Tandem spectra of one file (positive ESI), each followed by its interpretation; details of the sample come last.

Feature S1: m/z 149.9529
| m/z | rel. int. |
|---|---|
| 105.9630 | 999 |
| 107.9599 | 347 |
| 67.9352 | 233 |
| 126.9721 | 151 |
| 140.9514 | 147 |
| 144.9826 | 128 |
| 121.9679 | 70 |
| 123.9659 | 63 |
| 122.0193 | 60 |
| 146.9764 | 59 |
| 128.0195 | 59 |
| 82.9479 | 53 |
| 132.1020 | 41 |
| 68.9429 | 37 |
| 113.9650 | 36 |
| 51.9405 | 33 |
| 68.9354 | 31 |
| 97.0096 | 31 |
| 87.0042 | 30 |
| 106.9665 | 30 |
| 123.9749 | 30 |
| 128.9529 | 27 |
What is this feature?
Reads as inorganic or metal-containing ion. Retention 235 s.

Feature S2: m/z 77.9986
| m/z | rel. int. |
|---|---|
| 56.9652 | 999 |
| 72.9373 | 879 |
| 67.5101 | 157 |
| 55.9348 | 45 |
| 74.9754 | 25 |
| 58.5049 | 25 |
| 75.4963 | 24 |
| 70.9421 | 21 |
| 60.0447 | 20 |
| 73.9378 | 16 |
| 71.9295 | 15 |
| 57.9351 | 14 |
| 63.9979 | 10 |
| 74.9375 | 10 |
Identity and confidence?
Reads as inorganic or metal-containing ion. Retention 191 s.

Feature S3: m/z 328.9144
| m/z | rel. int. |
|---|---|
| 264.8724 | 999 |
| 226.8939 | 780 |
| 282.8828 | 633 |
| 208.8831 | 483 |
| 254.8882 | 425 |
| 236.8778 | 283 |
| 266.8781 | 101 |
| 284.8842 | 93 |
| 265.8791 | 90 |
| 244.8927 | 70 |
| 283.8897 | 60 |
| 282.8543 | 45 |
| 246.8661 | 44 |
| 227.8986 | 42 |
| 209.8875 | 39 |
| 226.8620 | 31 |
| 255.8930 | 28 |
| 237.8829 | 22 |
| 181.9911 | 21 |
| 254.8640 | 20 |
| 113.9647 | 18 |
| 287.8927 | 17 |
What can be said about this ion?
Reads as inorganic or metal-containing ion. Retention 236 s.

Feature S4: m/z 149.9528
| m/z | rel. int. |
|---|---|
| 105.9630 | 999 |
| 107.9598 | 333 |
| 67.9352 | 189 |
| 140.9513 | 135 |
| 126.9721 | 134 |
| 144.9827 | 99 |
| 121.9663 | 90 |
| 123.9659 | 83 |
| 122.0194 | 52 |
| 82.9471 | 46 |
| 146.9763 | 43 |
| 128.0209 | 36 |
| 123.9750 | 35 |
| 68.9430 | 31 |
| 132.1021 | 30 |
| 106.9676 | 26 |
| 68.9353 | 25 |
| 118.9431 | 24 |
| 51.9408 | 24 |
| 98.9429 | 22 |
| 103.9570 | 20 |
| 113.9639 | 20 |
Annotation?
Reads as inorganic or metal-containing ion. Retention 187 s.

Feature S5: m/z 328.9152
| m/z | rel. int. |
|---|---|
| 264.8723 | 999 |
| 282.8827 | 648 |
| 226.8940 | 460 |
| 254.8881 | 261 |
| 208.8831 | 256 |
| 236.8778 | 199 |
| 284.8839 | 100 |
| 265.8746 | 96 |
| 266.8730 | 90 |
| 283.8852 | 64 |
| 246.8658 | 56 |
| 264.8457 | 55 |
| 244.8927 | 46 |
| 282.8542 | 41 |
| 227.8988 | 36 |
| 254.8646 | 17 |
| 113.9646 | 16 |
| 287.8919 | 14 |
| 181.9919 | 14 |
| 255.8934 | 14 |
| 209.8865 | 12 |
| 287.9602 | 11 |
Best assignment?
Reads as inorganic or metal-containing ion. Retention 200 s.

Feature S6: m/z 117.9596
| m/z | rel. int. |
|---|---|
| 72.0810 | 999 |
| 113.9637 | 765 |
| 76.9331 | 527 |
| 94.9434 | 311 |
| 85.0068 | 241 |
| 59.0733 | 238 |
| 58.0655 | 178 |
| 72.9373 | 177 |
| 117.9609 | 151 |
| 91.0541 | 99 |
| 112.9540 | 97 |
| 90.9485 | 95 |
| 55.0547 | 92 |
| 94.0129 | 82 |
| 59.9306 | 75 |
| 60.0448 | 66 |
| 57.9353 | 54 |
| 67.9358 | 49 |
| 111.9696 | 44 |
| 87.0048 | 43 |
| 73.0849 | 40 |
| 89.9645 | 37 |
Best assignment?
Neutral losses: CH3NO to 72.9373. No confident formula. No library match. Retention 182 s.

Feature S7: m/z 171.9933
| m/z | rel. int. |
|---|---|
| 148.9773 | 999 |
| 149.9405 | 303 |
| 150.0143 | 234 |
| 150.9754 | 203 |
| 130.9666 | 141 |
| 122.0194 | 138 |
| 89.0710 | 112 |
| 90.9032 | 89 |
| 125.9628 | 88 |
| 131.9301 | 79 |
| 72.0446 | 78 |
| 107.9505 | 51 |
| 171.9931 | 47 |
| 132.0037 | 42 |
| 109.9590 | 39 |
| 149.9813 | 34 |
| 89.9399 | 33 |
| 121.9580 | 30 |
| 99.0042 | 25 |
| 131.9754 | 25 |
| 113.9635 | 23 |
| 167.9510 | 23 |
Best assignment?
Probably not a sample metabolite as such: iron adduct ion, FeC4H8N2O2+. This scan alone may not settle the call. Retention 216 s.

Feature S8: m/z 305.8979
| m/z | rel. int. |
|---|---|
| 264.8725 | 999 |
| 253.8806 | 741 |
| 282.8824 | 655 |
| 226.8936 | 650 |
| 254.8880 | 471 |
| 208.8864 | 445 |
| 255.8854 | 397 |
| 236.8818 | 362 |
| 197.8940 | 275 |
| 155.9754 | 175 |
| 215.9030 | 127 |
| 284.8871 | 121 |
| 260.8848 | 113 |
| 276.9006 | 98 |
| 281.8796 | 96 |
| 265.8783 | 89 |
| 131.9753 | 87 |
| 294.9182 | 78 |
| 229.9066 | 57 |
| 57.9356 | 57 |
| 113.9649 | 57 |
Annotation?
Reads as inorganic or metal-containing ion. Retention 206 s.

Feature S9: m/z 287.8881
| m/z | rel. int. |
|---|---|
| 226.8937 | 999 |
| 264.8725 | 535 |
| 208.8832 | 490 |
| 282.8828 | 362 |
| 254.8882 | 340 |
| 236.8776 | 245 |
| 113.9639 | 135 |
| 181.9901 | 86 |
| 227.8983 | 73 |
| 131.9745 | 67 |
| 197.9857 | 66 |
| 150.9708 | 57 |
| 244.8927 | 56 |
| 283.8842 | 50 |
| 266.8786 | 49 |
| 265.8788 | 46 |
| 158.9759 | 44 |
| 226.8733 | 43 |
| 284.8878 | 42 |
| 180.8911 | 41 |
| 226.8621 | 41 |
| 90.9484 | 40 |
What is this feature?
Reads as inorganic or metal-containing ion. Retention 207 s.

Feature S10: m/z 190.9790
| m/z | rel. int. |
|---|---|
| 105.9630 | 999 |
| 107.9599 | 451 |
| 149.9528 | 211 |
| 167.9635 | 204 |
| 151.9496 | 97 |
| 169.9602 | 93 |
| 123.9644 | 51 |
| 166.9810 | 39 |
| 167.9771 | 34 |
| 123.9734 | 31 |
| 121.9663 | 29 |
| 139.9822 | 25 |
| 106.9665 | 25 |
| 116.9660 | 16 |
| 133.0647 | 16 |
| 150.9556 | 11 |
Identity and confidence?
Reads as inorganic or metal-containing ion. Retention 203 s.

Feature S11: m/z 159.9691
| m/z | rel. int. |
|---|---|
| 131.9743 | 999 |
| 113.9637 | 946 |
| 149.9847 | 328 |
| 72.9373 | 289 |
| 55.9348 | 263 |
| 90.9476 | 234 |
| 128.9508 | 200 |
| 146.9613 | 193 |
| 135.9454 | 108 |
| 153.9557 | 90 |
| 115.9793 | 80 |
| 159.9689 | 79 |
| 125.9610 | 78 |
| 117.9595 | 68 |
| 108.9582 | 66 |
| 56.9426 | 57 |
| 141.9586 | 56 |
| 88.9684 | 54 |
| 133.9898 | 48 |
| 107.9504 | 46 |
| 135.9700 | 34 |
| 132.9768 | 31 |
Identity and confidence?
Reads as inorganic or metal-containing ion. Retention 182 s.

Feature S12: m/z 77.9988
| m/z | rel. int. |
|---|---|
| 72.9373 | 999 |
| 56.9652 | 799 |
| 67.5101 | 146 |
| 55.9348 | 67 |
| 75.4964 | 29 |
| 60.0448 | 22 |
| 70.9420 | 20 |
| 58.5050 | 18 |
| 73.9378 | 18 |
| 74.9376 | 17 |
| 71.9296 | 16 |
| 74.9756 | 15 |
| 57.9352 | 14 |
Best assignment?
Reads as inorganic or metal-containing ion. Retention 232 s.

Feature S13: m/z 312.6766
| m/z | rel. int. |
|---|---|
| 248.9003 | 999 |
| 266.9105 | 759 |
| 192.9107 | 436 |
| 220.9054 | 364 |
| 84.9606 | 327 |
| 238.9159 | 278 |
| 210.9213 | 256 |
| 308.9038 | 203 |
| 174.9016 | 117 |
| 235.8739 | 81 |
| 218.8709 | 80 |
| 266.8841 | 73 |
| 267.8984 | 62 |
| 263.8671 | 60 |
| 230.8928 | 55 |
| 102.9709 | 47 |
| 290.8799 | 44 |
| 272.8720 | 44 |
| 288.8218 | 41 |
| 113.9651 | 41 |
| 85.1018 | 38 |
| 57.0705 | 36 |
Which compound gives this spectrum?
Reads as inorganic or metal-containing ion. Retention 229 s.

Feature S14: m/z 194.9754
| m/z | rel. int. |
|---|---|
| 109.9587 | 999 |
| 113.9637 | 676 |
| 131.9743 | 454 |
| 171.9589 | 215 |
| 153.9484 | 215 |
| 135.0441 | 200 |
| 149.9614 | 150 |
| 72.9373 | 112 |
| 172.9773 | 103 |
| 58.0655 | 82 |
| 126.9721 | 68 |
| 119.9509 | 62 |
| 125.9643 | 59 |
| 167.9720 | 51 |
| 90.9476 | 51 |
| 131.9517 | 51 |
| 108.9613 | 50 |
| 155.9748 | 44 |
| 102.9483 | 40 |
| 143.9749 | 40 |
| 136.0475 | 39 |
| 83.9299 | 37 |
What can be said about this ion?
Reads as inorganic or metal-containing ion. Retention 186 s.

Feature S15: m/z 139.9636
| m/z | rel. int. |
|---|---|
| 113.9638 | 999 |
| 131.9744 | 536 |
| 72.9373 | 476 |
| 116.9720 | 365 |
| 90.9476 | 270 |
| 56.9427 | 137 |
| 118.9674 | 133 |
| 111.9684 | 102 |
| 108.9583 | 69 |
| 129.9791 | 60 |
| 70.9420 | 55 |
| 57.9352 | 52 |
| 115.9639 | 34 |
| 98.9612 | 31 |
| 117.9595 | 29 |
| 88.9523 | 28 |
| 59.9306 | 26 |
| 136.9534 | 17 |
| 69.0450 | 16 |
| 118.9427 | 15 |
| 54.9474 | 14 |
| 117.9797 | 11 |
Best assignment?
Reads as inorganic or metal-containing ion. Retention 221 s.

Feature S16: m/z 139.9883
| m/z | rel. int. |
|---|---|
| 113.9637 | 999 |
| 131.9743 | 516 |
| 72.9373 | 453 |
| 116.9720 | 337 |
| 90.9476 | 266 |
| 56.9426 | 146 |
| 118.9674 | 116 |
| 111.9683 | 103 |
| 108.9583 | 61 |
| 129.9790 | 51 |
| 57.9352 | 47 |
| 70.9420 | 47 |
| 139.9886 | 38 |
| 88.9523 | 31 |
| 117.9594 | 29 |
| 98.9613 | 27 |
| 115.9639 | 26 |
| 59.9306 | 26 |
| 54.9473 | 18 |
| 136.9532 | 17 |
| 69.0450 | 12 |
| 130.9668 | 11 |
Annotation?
Reads as inorganic or metal-containing ion. Retention 191 s.

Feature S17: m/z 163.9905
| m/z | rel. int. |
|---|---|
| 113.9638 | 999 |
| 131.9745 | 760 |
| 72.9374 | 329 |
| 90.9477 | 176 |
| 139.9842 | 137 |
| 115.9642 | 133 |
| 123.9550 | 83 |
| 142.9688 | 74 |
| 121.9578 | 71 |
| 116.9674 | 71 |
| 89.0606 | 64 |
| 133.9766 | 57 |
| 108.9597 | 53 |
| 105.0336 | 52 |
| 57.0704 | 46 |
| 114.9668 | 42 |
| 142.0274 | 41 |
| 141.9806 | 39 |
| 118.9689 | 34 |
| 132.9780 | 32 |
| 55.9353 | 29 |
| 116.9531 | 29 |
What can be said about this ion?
Reads as inorganic or metal-containing ion. Retention 225 s.

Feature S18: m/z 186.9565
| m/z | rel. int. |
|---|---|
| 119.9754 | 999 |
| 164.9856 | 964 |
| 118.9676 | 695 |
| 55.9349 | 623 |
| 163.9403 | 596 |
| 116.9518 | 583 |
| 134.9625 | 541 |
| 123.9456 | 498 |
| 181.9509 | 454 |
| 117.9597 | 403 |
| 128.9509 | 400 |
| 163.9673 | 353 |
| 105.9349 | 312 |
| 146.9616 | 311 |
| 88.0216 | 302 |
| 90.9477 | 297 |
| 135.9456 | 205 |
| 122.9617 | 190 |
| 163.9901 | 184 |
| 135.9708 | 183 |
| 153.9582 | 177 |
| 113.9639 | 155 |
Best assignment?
Reads as inorganic or metal-containing ion. Retention 208 s.

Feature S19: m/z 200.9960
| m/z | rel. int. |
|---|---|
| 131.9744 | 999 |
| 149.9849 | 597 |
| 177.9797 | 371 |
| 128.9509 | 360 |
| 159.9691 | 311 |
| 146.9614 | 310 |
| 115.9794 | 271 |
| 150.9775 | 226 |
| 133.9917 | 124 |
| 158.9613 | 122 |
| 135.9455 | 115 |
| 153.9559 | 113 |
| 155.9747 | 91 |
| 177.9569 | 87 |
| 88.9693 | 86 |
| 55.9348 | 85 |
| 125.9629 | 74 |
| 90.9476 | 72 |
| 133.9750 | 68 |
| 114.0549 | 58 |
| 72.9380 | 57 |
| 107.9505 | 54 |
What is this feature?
Reads as inorganic or metal-containing ion. Retention 196 s.

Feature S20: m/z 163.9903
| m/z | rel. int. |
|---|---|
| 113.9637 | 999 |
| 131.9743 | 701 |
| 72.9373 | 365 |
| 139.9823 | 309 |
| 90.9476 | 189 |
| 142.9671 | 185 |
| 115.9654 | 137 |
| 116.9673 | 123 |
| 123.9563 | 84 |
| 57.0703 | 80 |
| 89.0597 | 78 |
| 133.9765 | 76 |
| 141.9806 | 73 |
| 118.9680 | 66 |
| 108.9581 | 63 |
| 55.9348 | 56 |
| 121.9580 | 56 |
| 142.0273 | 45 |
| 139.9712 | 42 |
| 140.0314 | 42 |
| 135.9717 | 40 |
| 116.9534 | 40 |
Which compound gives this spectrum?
Reads as inorganic or metal-containing ion. Retention 190 s.

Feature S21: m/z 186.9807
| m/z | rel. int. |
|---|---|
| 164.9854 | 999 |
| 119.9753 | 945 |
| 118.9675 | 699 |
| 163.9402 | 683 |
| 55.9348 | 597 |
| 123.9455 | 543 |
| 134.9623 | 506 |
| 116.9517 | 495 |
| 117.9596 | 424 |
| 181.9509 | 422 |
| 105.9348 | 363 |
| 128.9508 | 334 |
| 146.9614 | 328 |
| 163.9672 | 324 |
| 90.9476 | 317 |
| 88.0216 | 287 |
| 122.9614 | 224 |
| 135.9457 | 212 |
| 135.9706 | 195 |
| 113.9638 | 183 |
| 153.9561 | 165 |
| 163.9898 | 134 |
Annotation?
Reads as inorganic or metal-containing ion. Retention 196 s.

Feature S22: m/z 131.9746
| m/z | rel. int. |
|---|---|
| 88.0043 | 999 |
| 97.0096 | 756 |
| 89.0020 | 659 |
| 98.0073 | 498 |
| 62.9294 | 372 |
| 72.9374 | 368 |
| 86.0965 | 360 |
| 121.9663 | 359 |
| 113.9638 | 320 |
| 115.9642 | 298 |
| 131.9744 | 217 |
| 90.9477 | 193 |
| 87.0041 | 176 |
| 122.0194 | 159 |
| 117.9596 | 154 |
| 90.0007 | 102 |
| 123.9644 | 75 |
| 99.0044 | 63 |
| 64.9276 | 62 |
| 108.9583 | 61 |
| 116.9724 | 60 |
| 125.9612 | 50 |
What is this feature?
Neutral losses: H2O to 113.9638. No confident formula. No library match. Retention 205 s.

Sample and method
Mass spectrometer: Q-Exactive
Run type: blank
Dataset: Mouse Fecal Metabolites
